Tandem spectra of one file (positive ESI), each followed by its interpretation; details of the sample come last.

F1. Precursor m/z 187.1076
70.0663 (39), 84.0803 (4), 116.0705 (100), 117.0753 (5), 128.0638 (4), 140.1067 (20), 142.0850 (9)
Likely Alanyl-proline, CC(N)C(=O)N1CCCC1C(=O)O or a close isomer (C8H14N2O3, [M+H]+). Class: Carboxylic acids and derivatives. Retention time: 0.3 min.
Candidates for C8H14N2O3 [M+H]+, with the chance of each: 72% Alanyl-proline, CC(N)C(=O)N1CCCC1C(=O)O | 28% not listed
Peak formulas, by exact mass: m/z 84.0803 C5H10N+ | m/z 116.0705 C5H10NO2+

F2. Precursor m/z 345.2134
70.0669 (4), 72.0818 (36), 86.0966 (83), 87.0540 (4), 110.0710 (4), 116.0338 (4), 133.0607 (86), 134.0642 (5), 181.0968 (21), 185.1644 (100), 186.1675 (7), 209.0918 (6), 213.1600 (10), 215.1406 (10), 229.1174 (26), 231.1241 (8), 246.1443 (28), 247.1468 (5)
C15H29N4O5+; most likely C15H28N4O5 as [M+H]+. No structure assigned. Class: Polypeptides. Retention time: 0.5 min.
Candidates for C15H28N4O5 [M+H]+, with the chance of each: 21% Val-Leu-Asn, CC(C)CC(NC(=O)C(N)C(C)C)C(=O)NC(CC(N)=O)C(=O)O | 8% Val-Ile-Asn, CCC(C)C(NC(=O)C(N)C(C)C)C(=O)NC(CC(N)=O)C(=O)O | 71% not listed
Peak formulas, by exact mass: m/z 86.0966 C5H12N+ | m/z 133.0607 C4H9N2O3+ | m/z 181.0968 C9H13N2O2+ | m/z 185.1644 C10H21N2O+ | m/z 213.1600 C11H21N2O2+ | m/z 215.1406 C13H17N3+• | m/z 229.1174 C10H17N2O4+ | m/z 246.1443 C10H20N3O4+

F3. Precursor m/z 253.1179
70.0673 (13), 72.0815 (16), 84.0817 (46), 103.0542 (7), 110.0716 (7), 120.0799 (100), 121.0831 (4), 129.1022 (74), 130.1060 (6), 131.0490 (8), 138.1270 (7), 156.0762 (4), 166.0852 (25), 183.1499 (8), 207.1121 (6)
[M+H]+ of C12H16N2O4; a weak lead is Ser-phe, NC(CO)C(=O)NC(Cc1ccccc1)C(=O)O or something close to it. Class: Carboxylic acids and derivatives. Retention time: 0.8 min.
Candidates for C12H16N2O4 [M+H]+, with the chance of each: 34% Ser-phe, NC(CO)C(=O)NC(Cc1ccccc1)C(=O)O | 3% H-Phe-Ser-OH, NC(Cc1ccccc1)C(=O)NC(CO)C(=O)O | 63% not listed
Peak formulas, by exact mass: m/z 72.0815 C4H10N+ | m/z 84.0817 C5H10N+ | m/z 103.0542 C8H7+ | m/z 120.0799 C8H10N+ | m/z 129.1022 C6H13N2O+ | m/z 131.0490 C9H7O+ | m/z 138.1270 C9H16N+ | m/z 166.0852 C9H12NO2+ | m/z 207.1121 C11H15N2O2+

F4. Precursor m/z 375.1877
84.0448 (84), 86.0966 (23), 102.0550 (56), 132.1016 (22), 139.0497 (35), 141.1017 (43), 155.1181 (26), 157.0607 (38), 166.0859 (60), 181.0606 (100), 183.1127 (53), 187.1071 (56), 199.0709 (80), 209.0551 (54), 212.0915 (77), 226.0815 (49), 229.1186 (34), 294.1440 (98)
[M+H]+ of C15H26N4O7; a weak lead is Glu-Asn-Leu, CC(C)CC(NC(=O)C(CC(N)=O)NC(=O)C(N)CCC(=O)O)C(=O)O or something close to it. Retention time: 0.8 min.
Candidates for C15H26N4O7 [M+H]+, with the chance of each: 21% Glu-Asn-Leu, CC(C)CC(NC(=O)C(CC(N)=O)NC(=O)C(N)CCC(=O)O)C(=O)O | 7% Glu-Asn-Ile, CCC(C)C(NC(=O)C(CC(N)=O)NC(=O)C(N)CCC(=O)O)C(=O)O | 72% not listed
Peak formulas, by exact mass: m/z 84.0448 C4H6NO+ | m/z 86.0966 C5H12N+ | m/z 102.0550 C4H8NO2+ | m/z 132.1016 C6H14NO2+ | m/z 139.0497 C6H7N2O2+ | m/z 141.1017 C7H13N2O+ | m/z 155.1181 C8H15N2O+ | m/z 157.0607 C6H9N2O3+ | m/z 166.0859 C9H12NO2+ | m/z 181.0606 C8H9N2O3+ | m/z 183.1127 C9H15N2O2+ | m/z 187.1071 C8H15N2O3+ | m/z 199.0709 C8H11N2O4+ | m/z 212.0915 C10H14NO4+ | m/z 226.0815 C9H12N3O4+ | m/z 229.1186 C10H17N2O4+ | m/z 294.1440 C14H20N3O4+

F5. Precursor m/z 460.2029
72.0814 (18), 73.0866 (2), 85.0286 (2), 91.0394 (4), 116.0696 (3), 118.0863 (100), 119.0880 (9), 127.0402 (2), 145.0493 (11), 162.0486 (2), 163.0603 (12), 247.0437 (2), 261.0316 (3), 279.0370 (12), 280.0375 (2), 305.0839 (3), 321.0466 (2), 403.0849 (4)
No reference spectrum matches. No confident formula. Fragments with one fitting formula: 118.0863 C5H12NO2+, 72.0814 C4H10N+. Retention time: 0.3 min.

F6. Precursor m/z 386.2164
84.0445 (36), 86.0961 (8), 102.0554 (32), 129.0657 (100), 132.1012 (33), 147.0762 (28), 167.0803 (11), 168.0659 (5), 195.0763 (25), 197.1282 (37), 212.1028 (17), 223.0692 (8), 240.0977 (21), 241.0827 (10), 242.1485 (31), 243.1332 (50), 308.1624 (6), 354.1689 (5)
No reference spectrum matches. No confident formula. Fragments with one fitting formula: 168.0659 C8H10NO3+, 147.0762 C5H11N2O3+, 129.0657 C5H9N2O2+, 102.0554 C4H8NO2+, 86.0961 C5H12N+, 84.0445 C4H6NO+. Retention time: 1.0 min.

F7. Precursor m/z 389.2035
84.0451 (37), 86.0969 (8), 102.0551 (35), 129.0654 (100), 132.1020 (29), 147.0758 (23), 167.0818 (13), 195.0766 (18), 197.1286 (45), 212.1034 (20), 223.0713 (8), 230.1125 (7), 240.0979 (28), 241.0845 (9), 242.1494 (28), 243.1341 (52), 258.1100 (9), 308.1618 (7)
[M+H]+ of C16H28N4O7; a weak lead is Glu-Gln-Leu, CC(C)CC(NC(=O)C(CCC(N)=O)NC(=O)C(N)CCC(=O)O)C(=O)O or something close to it. Class: Carboxylic acids and derivatives. Retention time: 0.9 min.
Candidates for C16H28N4O7 [M+H]+, with the chance of each: 24% Glu-Gln-Leu, CC(C)CC(NC(=O)C(CCC(N)=O)NC(=O)C(N)CCC(=O)O)C(=O)O | 6% Glu-Gln-Ile, CCC(C)C(NC(=O)C(CCC(N)=O)NC(=O)C(N)CCC(=O)O)C(=O)O | 3% Gln-Glu-Leu, CC(C)CC(NC(=O)C(CCC(=O)O)NC(=O)C(N)CCC(N)=O)C(=O)O | 67% not listed
Peak formulas, by exact mass: m/z 84.0451 C4H6NO+ | m/z 86.0969 C5H12N+ | m/z 102.0551 C4H8NO2+ | m/z 129.0654 C5H9N2O2+ | m/z 132.1020 C6H14NO2+ | m/z 147.0758 C5H11N2O3+ | m/z 167.0818 C8H11N2O2+ | m/z 195.0766 C9H11N2O3+ | m/z 197.1286 C10H17N2O2+ | m/z 212.1034 C9H14N3O3+ | m/z 230.1125 C9H16N3O4+ | m/z 240.0979 C10H14N3O4+ | m/z 242.1494 C11H20N3O3+ | m/z 243.1341 C11H19N2O4+ | m/z 308.1618 C15H22N3O4+

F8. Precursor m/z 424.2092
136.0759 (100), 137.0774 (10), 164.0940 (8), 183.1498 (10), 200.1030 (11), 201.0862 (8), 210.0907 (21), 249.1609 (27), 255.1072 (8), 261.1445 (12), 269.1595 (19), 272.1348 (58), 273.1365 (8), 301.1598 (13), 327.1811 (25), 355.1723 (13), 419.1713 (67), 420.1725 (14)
[M+H]+ of C20H29N3O7; a weak lead is Leu-Tyr-Glu, CC(C)CC(N)C(=O)NC(Cc1ccc(O)cc1)C(=O)NC(CCC(=O)O)C(=O)O or something close to it. Class: Polypeptides. A better scan would help confirm this. Retention time: 1.4 min.
Candidates for C20H29N3O7 [M+H]+, with the chance of each: 8% Tyr-Leu-Glu, CC(C)CC(NC(=O)C(N)Cc1ccc(O)cc1)C(=O)NC(CCC(=O)O)C(=O)O | 4% Leu-Tyr-Glu, CC(C)CC(N)C(=O)NC(Cc1ccc(O)cc1)C(=O)NC(CCC(=O)O)C(=O)O | 88% not listed
Peak formulas, by exact mass: m/z 136.0759 C8H10NO+ | m/z 183.1498 C10H19N2O+ | m/z 200.1030 C8H14N3O3+ | m/z 201.0862 C8H13N2O4+ | m/z 210.0907 C14H12NO+ | m/z 249.1609 C14H21N2O2+ | m/z 261.1445 C11H21N2O5+ | m/z 269.1595 C11H25O7+ | m/z 272.1348 C12H20N2O5+• | m/z 327.1811 C17H27O6+

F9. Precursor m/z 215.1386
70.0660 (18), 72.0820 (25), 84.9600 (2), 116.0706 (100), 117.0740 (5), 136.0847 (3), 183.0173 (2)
Likely Valylproline, CC(C)C(N)C(=O)N1CCCC1C(=O)O or a close isomer (C10H18N2O3, [M+H]+). Class: Carboxylic acids and derivatives. Retention time: 0.4 min.
Candidates for C10H18N2O3 [M+H]+, with the chance of each: 76% Valylproline, CC(C)C(N)C(=O)N1CCCC1C(=O)O | 24% not listed
Peak formulas, by exact mass: m/z 70.0660 C4H8N+ | m/z 116.0706 C5H10NO2+

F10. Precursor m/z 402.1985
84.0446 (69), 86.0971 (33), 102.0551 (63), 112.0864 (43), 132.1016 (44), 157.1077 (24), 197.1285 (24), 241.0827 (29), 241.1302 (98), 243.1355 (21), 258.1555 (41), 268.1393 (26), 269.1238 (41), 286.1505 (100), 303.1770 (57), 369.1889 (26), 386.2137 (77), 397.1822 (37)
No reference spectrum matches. No confident formula. Fragments with one fitting formula: 157.1077 C6H13N4O+, 112.0864 C5H10N3+, 102.0551 C4H8NO2+, 86.0971 C5H12N+, 84.0446 C4H6NO+. Retention time: 1.1 min.

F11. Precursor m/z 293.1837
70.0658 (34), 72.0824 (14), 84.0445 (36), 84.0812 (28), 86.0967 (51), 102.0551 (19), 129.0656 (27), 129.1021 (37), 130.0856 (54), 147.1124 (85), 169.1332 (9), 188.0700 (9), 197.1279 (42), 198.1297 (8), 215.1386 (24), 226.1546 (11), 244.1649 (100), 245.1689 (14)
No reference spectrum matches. No confident formula. Fragments with one fitting formula: 147.1124 C6H15N2O2+, 129.0656 C5H9N2O2+, 102.0551 C4H8NO2+, 86.0967 C5H12N+, 84.0812 C5H10N+, 84.0445 C4H6NO+, 70.0658 C4H8N+. Retention time: 1.4 min.

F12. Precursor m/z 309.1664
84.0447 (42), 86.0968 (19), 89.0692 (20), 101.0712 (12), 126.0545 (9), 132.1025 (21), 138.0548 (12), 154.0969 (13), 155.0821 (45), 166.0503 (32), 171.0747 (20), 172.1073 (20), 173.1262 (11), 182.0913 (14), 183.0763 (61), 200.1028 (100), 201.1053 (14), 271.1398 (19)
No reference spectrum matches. Ranked ion formulas (unconfirmed): C12H25N2O7+ (51% of fragment height). Fragments with one fitting formula: 172.1073 C7H14N3O2+, 154.0969 C7H12N3O+, 132.1025 C6H14NO2+, 101.0712 C4H9N2O+, 86.0968 C5H12N+, 84.0447 C4H6NO+. Retention time: 1.2 min.

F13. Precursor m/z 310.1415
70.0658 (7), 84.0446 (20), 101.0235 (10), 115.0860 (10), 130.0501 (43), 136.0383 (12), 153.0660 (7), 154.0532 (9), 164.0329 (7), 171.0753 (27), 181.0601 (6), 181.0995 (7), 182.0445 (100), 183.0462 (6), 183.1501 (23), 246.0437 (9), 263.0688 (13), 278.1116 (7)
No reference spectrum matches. No confident formula. Fragments with one fitting formula: 130.0501 C5H8NO3+, 115.0860 C5H11N2O+, 101.0235 C4H5O3+, 84.0446 C4H6NO+, 70.0658 C4H8N+. Retention time: 0.8 min.

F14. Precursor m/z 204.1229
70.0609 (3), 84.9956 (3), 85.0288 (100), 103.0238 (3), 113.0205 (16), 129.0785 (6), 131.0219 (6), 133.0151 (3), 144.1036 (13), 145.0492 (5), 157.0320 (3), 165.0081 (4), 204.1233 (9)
C9H18NO4, seen as [M]+; assigned to Acetylcarnitine, CC(=O)OC(CC(=O)O)C[N+](C)(C)C. A better scan would help confirm this. Retention time: 0.3 min.
Candidates for C9H18NO4 [M]+, with the chance of each: 90% Acetylcarnitine, CC(=O)OC(CC(=O)O)C[N+](C)(C)C | 10% not listed
Peak formulas, by exact mass: m/z 85.0288 C4H5O2+ acylcarnitine marker | m/z 145.0492 C6H9O4+ (piece *CC(CC(=O)O)OC(C)=O) | m/z 204.1233 C9H18NO4+ precursor

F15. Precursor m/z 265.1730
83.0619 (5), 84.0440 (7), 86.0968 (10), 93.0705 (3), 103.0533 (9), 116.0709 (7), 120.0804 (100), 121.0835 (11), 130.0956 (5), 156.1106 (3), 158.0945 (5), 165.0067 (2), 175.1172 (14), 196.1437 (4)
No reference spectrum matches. Ranked ion formulas (unconfirmed): C15H25N2S+ (43% of fragment height). Fragments with one fitting formula: 120.0804 C8H10N+, 103.0533 C8H7+, 86.0968 C5H12N+. Retention time: 1.5 min.

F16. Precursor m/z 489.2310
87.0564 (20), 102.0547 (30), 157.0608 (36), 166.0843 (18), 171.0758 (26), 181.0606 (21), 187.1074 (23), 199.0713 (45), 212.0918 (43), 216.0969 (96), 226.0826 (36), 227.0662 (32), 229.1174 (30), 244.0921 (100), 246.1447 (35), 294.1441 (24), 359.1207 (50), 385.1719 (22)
[M+H]+ of C19H32N6O9; a weak lead is CCC(C)C(NC(=O)C(CC(N)=O)NC(=O)C(CCC(=O)O)NC(=O)C(N)CC(N)=O)C(=O)O or something close to it. Retention time: 0.9 min.
Candidates for C19H32N6O9 [M+H]+, with the chance of each: 25% CCC(C)C(NC(=O)C(CC(N)=O)NC(=O)C(CCC(=O)O)NC(=O)C(N)CC(N)=O)C(=O)O | 8% CC(C)CC(NC(=O)C(CC(N)=O)NC(=O)C(CCC(=O)O)NC(=O)C(N)CC(N)=O)C(=O)O (in silico) | 67% not listed
Peak formulas, by exact mass: m/z 102.0547 C4H8NO2+ | m/z 157.0608 C6H9N2O3+ | m/z 171.0758 C7H11N2O3+ | m/z 181.0606 C8H9N2O3+ | m/z 187.1074 C8H15N2O3+ | m/z 216.0969 C8H14N3O4+ | m/z 226.0826 C9H12N3O4+ | m/z 229.1174 C10H17N2O4+ | m/z 244.0921 C9H14N3O5+ | m/z 246.1447 C10H20N3O4+ | m/z 294.1441 C14H20N3O4+ | m/z 385.1719 C16H25N4O7+

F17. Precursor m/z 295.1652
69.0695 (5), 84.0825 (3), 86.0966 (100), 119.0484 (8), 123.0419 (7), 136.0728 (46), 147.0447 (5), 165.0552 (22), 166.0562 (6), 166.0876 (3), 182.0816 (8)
[M+H]+ of C15H22N2O4; a weak lead is H-Leu-Tyr-OH, CC(C)CC(N)C(=O)NC(Cc1ccc(O)cc1)C(=O)O or something close to it. Class: Carboxylic acids and derivatives. Retention time: 1.0 min.
Candidates for C15H22N2O4 [M+H]+, with the chance of each: 57% H-Leu-Tyr-OH, CC(C)CC(N)C(=O)NC(Cc1ccc(O)cc1)C(=O)O | 9% Ile-Tyr, CCC(C)C(N)C(=O)NC(Cc1ccc(O)cc1)C(=O)O | 34% not listed
Peak formulas, by exact mass: m/z 69.0695 C5H9+ | m/z 86.0966 C5H12N+ | m/z 119.0484 C8H7O+ | m/z 147.0447 C9H7O2+ | m/z 165.0552 C9H9O3+ | m/z 182.0816 C9H12NO3+

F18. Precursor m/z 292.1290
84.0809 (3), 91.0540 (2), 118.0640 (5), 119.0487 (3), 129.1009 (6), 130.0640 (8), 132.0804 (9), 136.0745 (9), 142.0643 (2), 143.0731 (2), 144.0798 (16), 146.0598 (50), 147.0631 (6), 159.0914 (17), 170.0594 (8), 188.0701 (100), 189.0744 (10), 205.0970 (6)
[M+H]+ of C14H17N3O4; a weak lead is NC(CO)C(=O)NC(Cc1c[nH]c2ccccc12)C(=O)O or something close to it. Class: Carboxylic acids and derivatives. Retention time: 1.4 min.
Candidates for C14H17N3O4 [M+H]+, with the chance of each: 68% NC(CO)C(=O)NC(Cc1c[nH]c2ccccc12)C(=O)O | 32% not listed
Peak formulas, by exact mass: m/z 118.0640 C8H8N+ | m/z 130.0640 C9H8N+ | m/z 132.0804 C9H10N+ | m/z 136.0745 C8H10NO+ | m/z 144.0798 C10H10N+ | m/z 146.0598 C9H8NO+ | m/z 159.0914 C10H11N2+ | m/z 170.0594 C11H8NO+ | m/z 188.0701 C11H10NO2+ | m/z 205.0970 C11H13N2O2+

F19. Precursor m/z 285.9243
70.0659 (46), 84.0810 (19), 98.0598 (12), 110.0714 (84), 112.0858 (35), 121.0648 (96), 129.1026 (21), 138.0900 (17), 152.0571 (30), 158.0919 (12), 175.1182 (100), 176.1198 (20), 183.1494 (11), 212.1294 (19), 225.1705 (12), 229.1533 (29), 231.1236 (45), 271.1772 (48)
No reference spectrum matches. No confident formula. Fragments with one fitting formula: 84.0810 C5H10N+, 70.0659 C4H8N+. Retention time: 0.3 min.

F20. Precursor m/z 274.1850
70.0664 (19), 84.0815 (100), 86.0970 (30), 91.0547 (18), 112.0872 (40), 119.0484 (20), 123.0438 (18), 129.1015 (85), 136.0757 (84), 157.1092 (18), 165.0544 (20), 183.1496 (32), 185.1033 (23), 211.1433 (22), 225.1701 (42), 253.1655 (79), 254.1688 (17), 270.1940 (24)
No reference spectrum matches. No confident formula. Fragments with one fitting formula: 86.0970 C5H12N+, 84.0815 C5H10N+. Retention time: 1.0 min.

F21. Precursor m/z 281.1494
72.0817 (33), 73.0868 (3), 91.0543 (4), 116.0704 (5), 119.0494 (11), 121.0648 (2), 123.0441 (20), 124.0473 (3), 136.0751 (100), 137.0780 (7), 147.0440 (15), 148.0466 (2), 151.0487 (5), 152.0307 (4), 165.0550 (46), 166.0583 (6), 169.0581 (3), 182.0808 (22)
C14H21N2O4+; most likely C14H20N2O4 as [M+H]+. No structure assigned. Class: Carboxylic acids and derivatives. Retention time: 0.6 min.
Candidates for C14H20N2O4 [M+H]+, with the chance of each: 30% Val-Tyr, CC(C)C(N)C(=O)NC(Cc1ccc(O)cc1)C(=O)O | 4% CCCC(N)C(=O)NC(Cc1ccc(O)cc1)C(=O)O | 66% not listed
Peak formulas, by exact mass: m/z 91.0543 C7H7+ | m/z 116.0704 C5H10NO2+ | m/z 119.0494 C8H7O+ | m/z 123.0441 C7H7O2+ | m/z 136.0751 C8H10NO+ | m/z 147.0440 C9H7O2+ | m/z 165.0550 C9H9O3+ | m/z 182.0808 C9H12NO3+

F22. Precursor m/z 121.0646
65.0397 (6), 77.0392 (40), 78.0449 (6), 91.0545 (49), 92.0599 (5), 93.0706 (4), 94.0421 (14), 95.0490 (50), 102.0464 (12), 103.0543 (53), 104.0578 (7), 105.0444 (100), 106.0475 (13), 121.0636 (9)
Composition C8H9O+; not identified further. Retention time: 0.4 min.
Peak formulas, by exact mass: m/z 77.0392 C6H5+ | m/z 91.0545 C7H7+ | m/z 94.0421 C6H6O+• | m/z 95.0490 C6H7O+ | m/z 102.0464 C8H6+• | m/z 103.0543 C8H7+ | m/z 121.0636 C8H9O+ precursor

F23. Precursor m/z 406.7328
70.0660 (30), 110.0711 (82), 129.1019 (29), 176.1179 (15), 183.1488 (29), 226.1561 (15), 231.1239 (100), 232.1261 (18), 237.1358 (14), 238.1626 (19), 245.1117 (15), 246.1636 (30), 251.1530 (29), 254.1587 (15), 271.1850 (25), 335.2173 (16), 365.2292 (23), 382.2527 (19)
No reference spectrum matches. No confident formula. Fragments with one fitting formula: 70.0660 C4H8N+. Retention time: 1.4 min.

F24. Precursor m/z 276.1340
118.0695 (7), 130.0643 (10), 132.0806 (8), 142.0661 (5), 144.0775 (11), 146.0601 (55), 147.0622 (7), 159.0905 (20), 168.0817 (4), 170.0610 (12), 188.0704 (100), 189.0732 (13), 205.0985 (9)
Likely Alanyl-tryptophan, CC(N)C(=O)NC(Cc1c[nH]c2ccccc12)C(=O)O or a close isomer (C14H17N3O3, [M+H]+). Class: Carboxylic acids and derivatives. Retention time: 1.6 min.
Candidates for C14H17N3O3 [M+H]+, with the chance of each: 71% Alanyl-tryptophan, CC(N)C(=O)NC(Cc1c[nH]c2ccccc12)C(=O)O | 29% not listed
Peak formulas, by exact mass: m/z 130.0643 C9H8N+ | m/z 132.0806 C9H10N+ | m/z 146.0601 C9H8NO+ | m/z 159.0905 C10H11N2+ | m/z 188.0704 C11H10NO2+

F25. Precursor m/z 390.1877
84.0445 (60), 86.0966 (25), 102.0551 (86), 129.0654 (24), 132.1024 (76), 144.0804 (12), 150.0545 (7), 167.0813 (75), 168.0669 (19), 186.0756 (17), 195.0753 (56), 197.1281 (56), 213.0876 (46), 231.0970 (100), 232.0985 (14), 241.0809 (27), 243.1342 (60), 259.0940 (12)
[M+H]+ of C16H27N3O8; a weak lead is Glu-Glu-Ile, CCC(C)C(NC(=O)C(CCC(=O)O)NC(=O)C(N)CCC(=O)O)C(=O)O or something close to it. Retention time: 1.1 min.
Candidates for C16H27N3O8 [M+H]+, with the chance of each: 30% Glu-Glu-Leu, CC(C)CC(NC(=O)C(CCC(=O)O)NC(=O)C(N)CCC(=O)O)C(=O)O | 8% Glu-Glu-Ile, CCC(C)C(NC(=O)C(CCC(=O)O)NC(=O)C(N)CCC(=O)O)C(=O)O | 62% not listed
Peak formulas, by exact mass: m/z 84.0445 C4H6NO+ | m/z 86.0966 C5H12N+ | m/z 102.0551 C4H8NO2+ | m/z 129.0654 C5H9N2O2+ | m/z 132.1024 C6H14NO2+ | m/z 144.0804 C10H10N+ | m/z 150.0545 C8H8NO2+ | m/z 167.0813 C8H11N2O2+ | m/z 168.0669 C11H8N2+• | m/z 186.0756 C8H12NO4+ | m/z 195.0753 C9H11N2O3+ | m/z 197.1281 C10H17N2O2+ | m/z 213.0876 C9H13N2O4+ | m/z 231.0970 C9H15N2O5+ | m/z 241.0809 C10H13N2O5+ | m/z 243.1342 C11H19N2O4+ | m/z 259.0940 C13H13N3O3+•

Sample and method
Source given for the study: food metagenome
Instrument: maXis
Sample: material: Cheese_sheep_soft; method: C18 reverse phase UHPLC, ESI positive, Bruker maXis impact HD; setting: solid material, frozen; extract: ethanol-water (19:1)
Title: GFOP - Food - Beverage - Data set 1
Tags: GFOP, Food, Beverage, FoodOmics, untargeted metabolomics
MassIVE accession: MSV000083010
